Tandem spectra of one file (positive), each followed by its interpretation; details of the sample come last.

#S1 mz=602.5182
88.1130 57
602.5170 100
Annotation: Best ion formula, uncertain: C38H68NO4+. This scan alone may not settle the call. Estimated probability 0.57. RT = 11.0 min.
Peaks: 88.1130 C5H14N+ | 602.5170 C38H68NO4+ (precursor)

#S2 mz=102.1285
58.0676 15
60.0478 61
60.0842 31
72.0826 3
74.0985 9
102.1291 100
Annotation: Best ion formula, uncertain: C6H16N+. Possibly formed in the source. Some main peaks are unassigned, so the spectrum may be mixed. RT = 11.0 min

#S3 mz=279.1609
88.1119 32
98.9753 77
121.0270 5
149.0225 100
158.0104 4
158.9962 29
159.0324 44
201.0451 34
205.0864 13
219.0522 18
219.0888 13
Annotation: Probably not a sample metabolite as such: calcium adduct ion, CaC10H27N2O4+. Estimated probability 0.73. RT = 11.0 min

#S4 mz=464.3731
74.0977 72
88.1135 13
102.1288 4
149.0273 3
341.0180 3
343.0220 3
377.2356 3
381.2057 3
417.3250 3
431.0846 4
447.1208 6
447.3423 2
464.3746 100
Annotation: Best ion formula, uncertain: C28H50NO4+. This scan alone may not settle the call. RT = 11.2 min

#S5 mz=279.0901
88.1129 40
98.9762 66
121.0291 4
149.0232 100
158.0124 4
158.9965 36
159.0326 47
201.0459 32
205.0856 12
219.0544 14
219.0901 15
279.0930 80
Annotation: Reads as metal adduct ion. Estimated probability 0.56. RT = 11.3 min

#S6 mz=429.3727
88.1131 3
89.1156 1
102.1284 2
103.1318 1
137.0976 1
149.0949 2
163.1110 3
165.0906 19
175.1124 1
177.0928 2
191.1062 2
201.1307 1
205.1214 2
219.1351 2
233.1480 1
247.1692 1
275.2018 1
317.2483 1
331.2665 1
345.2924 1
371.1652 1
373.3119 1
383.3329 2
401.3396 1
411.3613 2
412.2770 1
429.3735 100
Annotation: Ion formula C29H49O2+; adduct and structure open. This scan alone may not settle the call. Estimated probability 0.96. RT = 11.3 min.
Peaks: 163.1110 C11H15O+ | 165.0906 C10H13O2+ | 175.1124 C12H15O+ | 191.1062 C12H15O2+ | 205.1214 C13H17O2+ | 317.2483 C21H33O2+ | 373.3119 C25H41O2+ (loss of C4H8) | 383.3329 C27H43O+ (loss of C2H6O) | 401.3396 C27H45O2+ (loss of C2H4) | 411.3613 C29H47O+ (loss of H2O) | 429.3735 C29H49O2+ (precursor)

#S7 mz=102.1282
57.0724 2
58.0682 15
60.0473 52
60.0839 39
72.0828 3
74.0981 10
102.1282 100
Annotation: Best ion formula, uncertain: C6H16N+. Possibly formed in the source. Some main peaks are unassigned, so the spectrum may be mixed. RT = 11.4 min

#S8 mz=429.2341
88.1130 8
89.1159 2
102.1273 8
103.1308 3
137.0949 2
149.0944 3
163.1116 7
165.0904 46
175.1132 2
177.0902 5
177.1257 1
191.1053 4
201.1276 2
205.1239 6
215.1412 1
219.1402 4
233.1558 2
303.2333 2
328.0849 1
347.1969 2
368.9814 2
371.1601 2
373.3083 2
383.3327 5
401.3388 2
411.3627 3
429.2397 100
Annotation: Best ion formula, uncertain: C19H33N4O7+. The call may need more than this one scan. Estimated probability 0.61. RT = 11.6 min.
Peaks: 88.1130 C5H14N+ | 102.1273 C6H16N+ | 163.1116 C11H15O+ | 165.0904 C10H13O2+ | 177.0902 C11H13O2+

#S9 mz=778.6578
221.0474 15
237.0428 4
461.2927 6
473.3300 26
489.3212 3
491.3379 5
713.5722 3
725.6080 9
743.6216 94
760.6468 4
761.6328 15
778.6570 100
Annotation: Losses from the precursor: NH3 to 761.6328, H2O + NH3 to 743.6216. Formula: undetermined. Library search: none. RT = 12.2 min

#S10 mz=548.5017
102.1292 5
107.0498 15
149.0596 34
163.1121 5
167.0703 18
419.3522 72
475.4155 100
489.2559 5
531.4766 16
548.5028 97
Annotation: Likely Irganox 1076, CCCCCCCCCCCCCCCCCCOC(=O)CCc1cc(C(C)(C)C)c(O)c(C(C)(C)C)c1 or a close isomer (C35H62O3, [M+NH4]+). Class: Fatty Acyls. Estimated probability 0.87. RT = 12.6 min.
Chance of each structure for C35H62O3 [M+NH4]+: Irganox 1076, CCCCCCCCCCCCCCCCCCOC(=O)CCc1cc(C(C)(C)C)c(O)c(C(C)(C)C)c1, p=0.43 | octadecyl 3-(2,3-ditert-butyl-4-hydroxyphenyl)propanoate, CCCCCCCCCCCCCCCCCCOC(=O)CCc1ccc(O)c(C(C)(C)C)c1C(C)(C)C, p=0.03 | something else, p=0.54
Peaks: 107.0498 C7H7O+ | 149.0596 C9H9O2+ | 163.1121 C11H15O+ | 167.0703 C9H11O3+ | 419.3522 C27H47O3+ | 475.4155 C31H55O3+ (loss of C4H11N) | 531.4766 C35H63O3+ (loss of NH3) | 548.5028 C35H66NO3+ (precursor)

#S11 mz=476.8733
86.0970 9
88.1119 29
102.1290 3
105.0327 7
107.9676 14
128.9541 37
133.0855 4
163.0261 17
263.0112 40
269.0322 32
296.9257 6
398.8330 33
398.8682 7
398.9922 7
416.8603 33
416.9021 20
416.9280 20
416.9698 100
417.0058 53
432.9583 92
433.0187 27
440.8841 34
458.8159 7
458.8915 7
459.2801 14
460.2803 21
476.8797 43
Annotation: Fragments with one fitting formula: 88.1119 C5H14N+, 86.0970 C5H12N+. Formula: undetermined. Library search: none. RT = 13.4 min

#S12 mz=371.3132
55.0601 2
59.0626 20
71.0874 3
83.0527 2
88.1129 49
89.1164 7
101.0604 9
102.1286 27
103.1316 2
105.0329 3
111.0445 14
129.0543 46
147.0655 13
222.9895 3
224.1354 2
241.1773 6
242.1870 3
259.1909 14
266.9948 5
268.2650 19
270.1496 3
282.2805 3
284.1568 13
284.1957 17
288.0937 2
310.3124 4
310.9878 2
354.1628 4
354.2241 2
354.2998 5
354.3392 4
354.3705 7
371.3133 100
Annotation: Best ion formula, uncertain: C22H43O4+. This scan alone may not settle the call. RT = 14.0 min

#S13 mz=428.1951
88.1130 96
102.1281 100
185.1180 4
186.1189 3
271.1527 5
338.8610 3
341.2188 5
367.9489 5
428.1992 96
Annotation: Fragments with one fitting formula: 102.1281 C6H16N+, 88.1130 C5H14N+. Candidate ion formulas, none certain: C17H34NO9S+, score 0.15. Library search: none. RT = 15.2 min

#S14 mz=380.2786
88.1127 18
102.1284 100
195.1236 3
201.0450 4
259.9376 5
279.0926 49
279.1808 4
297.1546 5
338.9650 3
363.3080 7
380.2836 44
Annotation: Fragments with one fitting formula: 102.1284 C6H16N+, 88.1127 C5H14N+. Formula: undetermined. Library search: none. RT = 15.5 min

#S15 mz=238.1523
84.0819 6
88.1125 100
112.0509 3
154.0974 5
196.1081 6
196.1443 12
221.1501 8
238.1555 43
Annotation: Fragments with one fitting formula: 88.1125 C5H14N+, 84.0819 C5H10N+. Formula: undetermined. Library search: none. RT = 15.5 min

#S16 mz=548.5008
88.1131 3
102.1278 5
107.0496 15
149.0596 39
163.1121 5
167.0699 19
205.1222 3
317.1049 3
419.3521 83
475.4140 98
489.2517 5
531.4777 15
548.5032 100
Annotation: Likely Irganox 1076, CCCCCCCCCCCCCCCCCCOC(=O)CCc1cc(C(C)(C)C)c(O)c(C(C)(C)C)c1 or a close isomer (C35H62O3, [M+NH4]+). Class: Fatty Acyls. Estimated probability 0.87. RT = 15.6 min.
Chance of each structure for C35H62O3 [M+NH4]+: Irganox 1076, CCCCCCCCCCCCCCCCCCOC(=O)CCc1cc(C(C)(C)C)c(O)c(C(C)(C)C)c1, p=0.43 | octadecyl 3-(2,3-ditert-butyl-4-hydroxyphenyl)propanoate, CCCCCCCCCCCCCCCCCCOC(=O)CCc1ccc(O)c(C(C)(C)C)c1C(C)(C)C, p=0.03 | something else, p=0.54
Peaks: 107.0496 C7H7O+ | 149.0596 C9H9O2+ | 163.1121 C11H15O+ | 167.0699 C9H11O3+ | 419.3521 C27H47O3+ | 475.4140 C31H55O3+ (loss of C4H11N) | 531.4777 C35H63O3+ (loss of NH3) | 548.5032 C35H66NO3+ (precursor)

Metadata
Organism or sample type: Homo sapiens
This injection: method: reversed-phase LC-MS, positive mode, QTOF; clinical group: scleroderma, high risk, normal pulmonary pressures; treatment: peak exercise; material: plasma
Dataset: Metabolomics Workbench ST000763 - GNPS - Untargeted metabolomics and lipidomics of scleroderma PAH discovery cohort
